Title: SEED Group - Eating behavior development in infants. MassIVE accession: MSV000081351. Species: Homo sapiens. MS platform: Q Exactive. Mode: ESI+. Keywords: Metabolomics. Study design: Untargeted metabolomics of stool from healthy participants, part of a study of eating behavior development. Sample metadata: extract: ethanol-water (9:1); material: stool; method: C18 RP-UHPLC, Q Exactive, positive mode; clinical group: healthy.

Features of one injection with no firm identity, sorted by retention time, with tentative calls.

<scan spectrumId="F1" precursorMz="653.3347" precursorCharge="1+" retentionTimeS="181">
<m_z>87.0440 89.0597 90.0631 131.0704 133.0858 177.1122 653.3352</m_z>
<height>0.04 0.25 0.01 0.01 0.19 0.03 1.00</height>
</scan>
Small ions: 133.0858 C6H13O3+, 89.0597 C4H9O2+, 87.0440 C4H7O2+.

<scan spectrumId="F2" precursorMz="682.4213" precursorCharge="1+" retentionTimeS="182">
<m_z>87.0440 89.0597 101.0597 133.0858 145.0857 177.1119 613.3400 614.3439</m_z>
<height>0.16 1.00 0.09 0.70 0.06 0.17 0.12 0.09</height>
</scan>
Ion C29H64NO16+, likely [M+NH4]+ of C29H60O16; structure open. A better scan would help confirm this.
Chance of each structure for C29H60O16 [M+NH4]+: 7% OCCOCCOCCOCCOCCOCCOCCOCC(O)COCCOCCOCCOCCOCCOCCO (in silico) | 4% COC(O)COCCOCCOCCOCCOCCOCCOCCOCCOCCOCCOCCOCCOCCO | 3% OCCOCCOCCOCCOCCOCCOCC(O)CC(O)COCCOCCOCCOCCOCCOCCO (in silico) | 86% other
Peak assignments: 87.0440 C4H7O2+ | 89.0597 C4H9O2+ | 101.0597 C5H9O2+ | 133.0858 C6H13O3+ | 145.0857 C7H13O3+ | 177.1119 C8H17O4+

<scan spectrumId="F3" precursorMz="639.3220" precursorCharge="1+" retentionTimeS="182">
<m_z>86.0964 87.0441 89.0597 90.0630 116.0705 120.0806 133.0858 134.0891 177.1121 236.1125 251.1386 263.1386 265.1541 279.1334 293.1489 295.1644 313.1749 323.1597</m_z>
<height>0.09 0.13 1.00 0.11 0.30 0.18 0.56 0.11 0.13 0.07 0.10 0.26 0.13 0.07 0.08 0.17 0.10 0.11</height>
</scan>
Tentative composition C30H47N4O11+. This spectrum alone may not be enough to confirm it.
Chance of each structure for C30H46N4O11 [M+H]+: 5% CC(C)CC(NC(=O)C(NCC(=O)C(O)C(O)C(O)CO)C(C)O)C(=O)NC(Cc1ccccc1)C(=O)N1CCCC1C(=O)O (in silico) | 5% CCC(C)C(NC(=O)C(NCC(=O)C(O)C(O)C(O)CO)C(C)O)C(=O)NC(Cc1ccccc1)C(=O)N1CCCC1C(=O)O (in silico) | 90% other
Peak assignments: 86.0964 C5H12N+ | 87.0441 C4H7O2+ | 89.0597 C4H9O2+ | 116.0705 C5H10NO2+ | 120.0806 C8H10N+ | 133.0858 C6H13O3+ | 177.1121 C8H17O4+ | 236.1125 C9H18NO6+ | 251.1386 C13H19N2O3+ | 263.1386 C14H19N2O3+ | 265.1541 C14H21N2O3+ | 279.1334 C14H19N2O4+ | 293.1489 C15H21N2O4+ | 295.1644 C15H23N2O4+ | 313.1749 C15H25N2O5+ | 323.1597 C16H23N2O5+

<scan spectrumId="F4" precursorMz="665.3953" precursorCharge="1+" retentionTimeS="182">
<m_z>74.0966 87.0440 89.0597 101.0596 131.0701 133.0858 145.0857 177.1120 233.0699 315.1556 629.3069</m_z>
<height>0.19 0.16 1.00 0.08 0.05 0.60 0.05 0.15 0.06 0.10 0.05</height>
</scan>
Tentative composition C29H61O16+.
Chance of each structure for C29H60O16 [M+H]+: 5% OCCOCCOCCOCCOCCOCCOCCOCC(O)COCCOCCOCCOCCOCCOCCO (in silico) | 3% OCCOCCOCCOCCOCCOCCOCCOCCOCCOCCOCCOCCOCCOCC(O)CO (in silico) | 3% OCCOCCOCCOCCOCCOCCOCCOCOCCOCCOCCOCCOCCOCCOCCO (in silico) | 89% other
Peak assignments: 87.0440 C4H7O2+ | 89.0597 C4H9O2+ | 101.0596 C5H9O2+ | 131.0701 C6H11O3+ | 133.0858 C6H13O3+ | 145.0857 C7H13O3+ | 177.1120 C8H17O4+

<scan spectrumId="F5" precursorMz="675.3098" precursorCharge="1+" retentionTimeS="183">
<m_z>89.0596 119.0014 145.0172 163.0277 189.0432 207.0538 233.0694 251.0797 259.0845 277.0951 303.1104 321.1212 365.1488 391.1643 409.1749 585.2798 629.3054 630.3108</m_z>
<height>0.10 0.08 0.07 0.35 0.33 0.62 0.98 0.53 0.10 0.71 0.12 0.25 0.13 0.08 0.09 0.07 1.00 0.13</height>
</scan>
Neutral losses: CH2O2 to 629.3054. Small ions: 89.0596 C4H9O2+.

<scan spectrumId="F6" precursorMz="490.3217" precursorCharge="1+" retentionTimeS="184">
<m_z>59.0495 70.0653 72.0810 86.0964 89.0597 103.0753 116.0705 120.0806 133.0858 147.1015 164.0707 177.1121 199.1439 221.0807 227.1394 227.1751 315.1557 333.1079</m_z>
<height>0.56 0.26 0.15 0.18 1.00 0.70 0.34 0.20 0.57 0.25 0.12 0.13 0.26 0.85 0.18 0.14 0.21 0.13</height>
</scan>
Tentative composition C21H48NO11+. Likely class: Organooxygen compounds.
Peak assignments: 59.0495 C3H7O+ | 89.0597 C4H9O2+ | 103.0753 C5H11O2+ | 133.0858 C6H13O3+ | 147.1015 C7H15O3+ | 164.0707 C9H10NO2+ | 177.1121 C8H17O4+ | 221.0807 C12H13O4+

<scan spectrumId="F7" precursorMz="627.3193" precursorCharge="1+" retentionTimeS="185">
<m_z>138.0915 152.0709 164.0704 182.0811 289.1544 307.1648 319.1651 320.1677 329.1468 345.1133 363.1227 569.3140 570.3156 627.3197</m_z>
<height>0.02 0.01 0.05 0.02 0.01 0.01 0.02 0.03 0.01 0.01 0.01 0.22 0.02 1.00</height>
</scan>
Tentative composition C26H52NaO15+. A better scan would help confirm this.

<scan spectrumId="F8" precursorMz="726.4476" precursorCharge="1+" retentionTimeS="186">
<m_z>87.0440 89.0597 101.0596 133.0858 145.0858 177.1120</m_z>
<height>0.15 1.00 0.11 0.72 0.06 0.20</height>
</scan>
Ion C31H68NO17+, likely [M+NH4]+ of C31H64O17; structure open.
Chance of each structure for C31H64O17 [M+NH4]+: 7% OCCOCCOCCOCCOCCOCCOCCOCC(O)COCCOCCOCCOCCOCCOCCOCCO (in silico) | 3% OCCOCCOCCOCCOCCOCCOCCOCCOCC(O)COCCOCCOCCOCCOCCOCCO (in silico) | 90% other
Peak assignments: 87.0440 C4H7O2+ | 89.0597 C4H9O2+ | 101.0596 C5H9O2+ | 133.0858 C6H13O3+ | 145.0858 C7H13O3+ | 177.1120 C8H17O4+

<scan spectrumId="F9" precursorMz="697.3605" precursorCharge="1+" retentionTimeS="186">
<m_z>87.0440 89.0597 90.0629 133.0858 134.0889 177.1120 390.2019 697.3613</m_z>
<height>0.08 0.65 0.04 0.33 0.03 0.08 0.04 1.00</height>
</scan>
Tentative composition C32H57O16+. A better scan would help confirm this.
Peak assignments: 87.0440 C4H7O2+ | 89.0597 C4H9O2+ | 133.0858 C6H13O3+ | 177.1120 C8H17O4+ | 697.3613 C32H57O16+ precursor

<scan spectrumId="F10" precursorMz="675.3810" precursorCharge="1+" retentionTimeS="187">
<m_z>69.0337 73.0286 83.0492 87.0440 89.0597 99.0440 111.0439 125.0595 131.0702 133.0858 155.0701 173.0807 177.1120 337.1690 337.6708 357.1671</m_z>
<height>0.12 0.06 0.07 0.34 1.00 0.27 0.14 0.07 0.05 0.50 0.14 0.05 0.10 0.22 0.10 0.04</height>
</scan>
Tentative composition C30H59O16+.
Peak assignments: 69.0337 C4H5O+ | 73.0286 C3H5O2+ | 83.0492 C5H7O+ | 87.0440 C4H7O2+ | 89.0597 C4H9O2+ | 99.0440 C5H7O2+ | 111.0439 C6H7O2+ | 125.0595 C7H9O2+ | 131.0702 C6H11O3+ | 133.0858 C6H13O3+ | 155.0701 C8H11O3+ | 173.0807 C8H13O4+ | 177.1120 C8H17O4+

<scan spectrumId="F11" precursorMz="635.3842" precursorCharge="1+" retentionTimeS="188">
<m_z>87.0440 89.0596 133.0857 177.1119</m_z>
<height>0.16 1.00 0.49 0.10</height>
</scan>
Likely HO-PEG14-OH, OCCOCCOCCOCCOCCOCCOCCOCCOCCOCCOCCOCCOCCOCCO (C28H58O15, [M+H]+). Likely class: Organooxygen compounds.
Chance of each structure for C28H58O15 [M+H]+: 83% HO-PEG14-OH, OCCOCCOCCOCCOCCOCCOCCOCCOCCOCCOCCOCCOCCOCCO | 17% other
Peak assignments: 87.0440 C4H7O2+ | 89.0596 C4H9O2+ | 133.0857 C6H13O3+ | 177.1119 C8H17O4+

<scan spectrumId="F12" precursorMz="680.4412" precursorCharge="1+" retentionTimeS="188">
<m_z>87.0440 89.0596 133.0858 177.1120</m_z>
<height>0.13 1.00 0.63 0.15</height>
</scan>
Ion C30H66NO15+, likely [M+NH4]+ of C30H62O15; structure open.
Chance of each structure for C30H62O15 [M+NH4]+: 43% CCOCCOCCOCCOCCOCCOCCOCCOCCOCCOCCOCCOCCOCCOCCO | 17% OCCOCCOCCOCCOCCOCCOCCCCOCCOCCOCCOCCOCCOCCOCCO | 40% other
Peak assignments: 87.0440 C4H7O2+ | 89.0596 C4H9O2+ | 133.0858 C6H13O3+ | 177.1120 C8H17O4+

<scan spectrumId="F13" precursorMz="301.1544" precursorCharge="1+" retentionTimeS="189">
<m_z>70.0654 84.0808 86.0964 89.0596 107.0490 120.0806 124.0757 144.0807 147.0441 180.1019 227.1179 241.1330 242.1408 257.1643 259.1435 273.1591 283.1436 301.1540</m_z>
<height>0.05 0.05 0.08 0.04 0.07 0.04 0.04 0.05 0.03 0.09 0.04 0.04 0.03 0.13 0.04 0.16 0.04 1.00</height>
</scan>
Tentative composition C17H21N2O3+.
Peak assignments: 70.0654 C4H8N+ | 84.0808 C5H10N+ | 86.0964 C5H12N+ | 107.0490 C7H7O+ | 120.0806 C8H10N+ | 124.0757 C7H10NO+ | 144.0807 C10H10N+ | 147.0441 C9H7O2+ | 180.1019 C10H14NO2+ | 227.1179 C14H15N2O+ (C3H6O2 lost) | 241.1330 C15H17N2O+ (C2H4O2 lost) | 242.1408 C15H18N2O+• | 257.1643 C16H21N2O+ (CO2 lost) | 259.1435 C15H19N2O2+ (C2H2O lost) | 273.1591 C16H21N2O2+ (CO lost) | 283.1436 C17H19N2O2+ (H2O lost) | 301.1540 C17H21N2O3+ precursor

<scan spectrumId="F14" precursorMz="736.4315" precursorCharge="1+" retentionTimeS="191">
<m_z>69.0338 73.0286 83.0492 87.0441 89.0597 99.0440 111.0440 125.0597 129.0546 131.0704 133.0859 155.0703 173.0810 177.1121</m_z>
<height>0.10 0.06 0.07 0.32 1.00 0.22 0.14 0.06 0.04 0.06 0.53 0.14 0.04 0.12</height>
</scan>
Ion C32H66NO17+, likely [M+NH4]+ of C32H62O17; structure open.
Chance of each structure for C32H62O17 [M+NH4]+: 12% OCCOCCOCCOCCOCCOCCOCCOC1COC2C(OCCOCCOCCOCCOCCOCCO)COC12 (in silico) | 88% other
Peak assignments: 69.0338 C4H5O+ | 73.0286 C3H5O2+ | 83.0492 C5H7O+ | 87.0441 C4H7O2+ | 89.0597 C4H9O2+ | 99.0440 C5H7O2+ | 111.0440 C6H7O2+ | 125.0597 C7H9O2+ | 129.0546 C6H9O3+ | 131.0704 C6H11O3+ | 133.0859 C6H13O3+ | 155.0703 C8H11O3+ | 173.0810 C8H13O4+ | 177.1121 C8H17O4+

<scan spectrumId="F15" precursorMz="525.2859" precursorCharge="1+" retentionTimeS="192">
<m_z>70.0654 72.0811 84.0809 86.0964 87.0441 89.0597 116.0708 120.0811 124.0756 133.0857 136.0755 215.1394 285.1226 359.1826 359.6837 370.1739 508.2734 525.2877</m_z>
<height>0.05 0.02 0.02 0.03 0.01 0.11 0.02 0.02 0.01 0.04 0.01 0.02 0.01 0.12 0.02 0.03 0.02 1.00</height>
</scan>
Small ions: 124.0756 C7H10NO+, 120.0811 C8H10N+, 116.0708 C5H10NO2+, 89.0597 C4H9O2+, 87.0441 C4H7O2+, 86.0964 C5H12N+, 84.0809 C5H10N+, 72.0811 C4H10N+, 70.0654 C4H8N+.

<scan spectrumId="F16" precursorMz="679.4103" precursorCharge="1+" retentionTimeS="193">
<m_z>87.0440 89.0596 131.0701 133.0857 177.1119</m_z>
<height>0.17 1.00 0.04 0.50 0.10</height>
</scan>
Likely HO-PEG15-OH, OCCOCCOCCOCCOCCOCCOCCOCCOCCOCCOCCOCCOCCOCCOCCO (C30H62O16, [M+H]+).
Chance of each structure for C30H62O16 [M+H]+: 86% HO-PEG15-OH, OCCOCCOCCOCCOCCOCCOCCOCCOCCOCCOCCOCCOCCOCCOCCO | 14% other
Peak assignments: 87.0440 C4H7O2+ | 89.0596 C4H9O2+ | 131.0701 C6H11O3+ | 133.0857 C6H13O3+ | 177.1119 C8H17O4+

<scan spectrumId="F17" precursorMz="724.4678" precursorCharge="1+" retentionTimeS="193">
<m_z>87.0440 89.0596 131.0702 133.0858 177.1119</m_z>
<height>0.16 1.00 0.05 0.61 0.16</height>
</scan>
Tentative composition C32H70NO16+.
Chance of each structure for C32H66O16 [M+NH4]+: 11% OCCOCCOCCOCCOCCOCCOCCOCCCCOCCOCCOCCOCCOCCOCCOCCO (in silico) | 4% CCOCCOCCOCCOCCOCCOCCOCCOCCOCCOCCOCCOCCOCCOCCOCCO | 85% other
Peak assignments: 87.0440 C4H7O2+ | 89.0596 C4H9O2+ | 131.0702 C6H11O3+ | 133.0858 C6H13O3+ | 177.1119 C8H17O4+

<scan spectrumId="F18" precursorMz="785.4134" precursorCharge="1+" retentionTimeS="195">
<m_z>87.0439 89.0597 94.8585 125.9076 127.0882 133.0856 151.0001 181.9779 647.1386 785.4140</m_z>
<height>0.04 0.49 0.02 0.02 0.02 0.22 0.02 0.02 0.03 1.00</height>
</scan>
Small ions: 89.0597 C4H9O2+, 87.0439 C4H7O2+.

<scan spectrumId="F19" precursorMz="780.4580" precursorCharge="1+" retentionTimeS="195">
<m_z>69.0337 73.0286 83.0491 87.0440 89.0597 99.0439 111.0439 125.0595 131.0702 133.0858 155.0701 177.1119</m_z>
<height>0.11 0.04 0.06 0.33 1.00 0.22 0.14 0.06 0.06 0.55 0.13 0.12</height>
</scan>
Small ions: 133.0858 C6H13O3+, 131.0702 C6H11O3+, 111.0439 C6H7O2+, 99.0439 C5H7O2+, 89.0597 C4H9O2+, 87.0440 C4H7O2+, 83.0491 C5H7O+, 69.0337 C4H5O+.

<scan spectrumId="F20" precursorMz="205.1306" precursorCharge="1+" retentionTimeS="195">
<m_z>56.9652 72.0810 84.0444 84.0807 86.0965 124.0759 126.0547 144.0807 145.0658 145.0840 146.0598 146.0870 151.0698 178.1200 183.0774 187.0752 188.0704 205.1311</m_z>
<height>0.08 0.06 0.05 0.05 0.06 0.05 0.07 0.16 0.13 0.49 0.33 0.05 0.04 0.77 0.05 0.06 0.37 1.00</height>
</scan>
The ion is C10H18N2NaO+. A better scan would help confirm this.

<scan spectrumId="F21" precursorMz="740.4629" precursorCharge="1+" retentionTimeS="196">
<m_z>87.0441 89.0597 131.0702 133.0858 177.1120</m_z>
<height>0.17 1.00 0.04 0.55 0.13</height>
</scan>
Likely HO-PEG16-OH, OCCOCCOCCOCCOCCOCCOCCOCCOCCOCCOCCOCCOCCOCCOCCOCCO (C32H66O17, [M+NH4]+). Likely class: Organooxygen compounds.
Chance of each structure for C32H66O17 [M+NH4]+: 84% HO-PEG16-OH, OCCOCCOCCOCCOCCOCCOCCOCCOCCOCCOCCOCCOCCOCCOCCOCCO | 16% other
Peak assignments: 87.0441 C4H7O2+ | 89.0597 C4H9O2+ | 131.0702 C6H11O3+ | 133.0858 C6H13O3+ | 177.1120 C8H17O4+

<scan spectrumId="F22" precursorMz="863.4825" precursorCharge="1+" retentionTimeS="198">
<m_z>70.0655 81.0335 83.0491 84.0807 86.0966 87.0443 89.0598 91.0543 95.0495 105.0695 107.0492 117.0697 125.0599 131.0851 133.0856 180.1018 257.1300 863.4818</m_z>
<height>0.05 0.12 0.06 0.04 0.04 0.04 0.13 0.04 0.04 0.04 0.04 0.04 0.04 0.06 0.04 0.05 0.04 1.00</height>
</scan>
Tentative composition C38H72N4NaO16+. Another ion of the same compound would help confirm this.
Peak assignments: 70.0655 C4H8N+ | 81.0335 C5H5O+ | 83.0491 C5H7O+ | 84.0807 C5H10N+ | 86.0966 C5H12N+ | 87.0443 C4H7O2+ | 89.0598 C4H9O2+ | 91.0543 C7H7+ | 95.0495 C6H7O+ | 105.0695 C8H9+ | 107.0492 C7H7O+ | 117.0697 C9H9+ | 125.0599 C7H9O2+ | 131.0851 C10H11+ | 133.0856 C6H13O3+ | 180.1018 C10H14NO2+ | 863.4818 C38H72N4NaO16+ precursor

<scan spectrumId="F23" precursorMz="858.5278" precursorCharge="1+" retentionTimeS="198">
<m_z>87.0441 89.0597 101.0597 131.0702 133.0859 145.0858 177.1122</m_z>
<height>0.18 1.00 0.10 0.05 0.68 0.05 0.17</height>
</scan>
Tentative composition C37H80NO20+.
Peak assignments: 87.0441 C4H7O2+ | 89.0597 C4H9O2+ | 101.0597 C5H9O2+ | 131.0702 C6H11O3+ | 133.0859 C6H13O3+ | 145.0858 C7H13O3+ | 177.1122 C8H17O4+

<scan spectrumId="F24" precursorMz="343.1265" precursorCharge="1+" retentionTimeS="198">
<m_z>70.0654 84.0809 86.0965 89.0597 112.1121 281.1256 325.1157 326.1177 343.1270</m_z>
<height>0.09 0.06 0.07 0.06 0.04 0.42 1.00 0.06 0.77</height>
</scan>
Tentative composition C16H20N2NaO5+. Another ion of the same compound would help confirm this.
Peak assignments: 70.0654 C4H8N+ | 84.0809 C5H10N+ | 86.0965 C5H12N+ | 89.0597 C4H9O2+ | 112.1121 C7H14N+ | 281.1256 C15H18N2NaO2+ (CH2O3 lost) | 325.1157 C16H18N2NaO4+ (H2O lost) | 343.1270 C16H20N2NaO5+ precursor

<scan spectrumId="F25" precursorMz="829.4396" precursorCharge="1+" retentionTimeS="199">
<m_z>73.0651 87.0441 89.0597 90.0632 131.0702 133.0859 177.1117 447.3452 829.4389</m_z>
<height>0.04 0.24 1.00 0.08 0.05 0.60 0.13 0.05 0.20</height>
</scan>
Small ions: 133.0859 C6H13O3+, 131.0702 C6H11O3+, 89.0597 C4H9O2+, 87.0441 C4H7O2+.
